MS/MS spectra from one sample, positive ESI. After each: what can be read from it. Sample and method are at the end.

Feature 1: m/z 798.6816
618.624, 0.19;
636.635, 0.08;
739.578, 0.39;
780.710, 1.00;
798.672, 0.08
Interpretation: Composition C47H92NO8+; not identified further. This scan alone may not settle the call. Much of the strong signal is not assigned to this ion. Retention time: 24.0 min.

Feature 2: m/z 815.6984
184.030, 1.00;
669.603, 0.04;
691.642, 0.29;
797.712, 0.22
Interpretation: Likely the lipid SM 42:1;O2 (C47H95N2O6P, [M+H]+). Confidence 0.74. Retention time: 24.1 min.

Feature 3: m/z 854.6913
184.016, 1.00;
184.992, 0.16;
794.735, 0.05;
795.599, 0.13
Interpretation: Tentatively the lipid PC O-42:4 (C50H94NO7P, [M+H]+). What was isolated is the M+2 isotope of that ion. Confidence 0.59. Retention time: 24.1 min.

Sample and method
Organism: Homo sapiens
Acquired on: LTQ Velos ETD
Clinical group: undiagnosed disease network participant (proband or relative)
Method: LC-MS/MS lipidomics positive mode
Material: blood plasma
Title: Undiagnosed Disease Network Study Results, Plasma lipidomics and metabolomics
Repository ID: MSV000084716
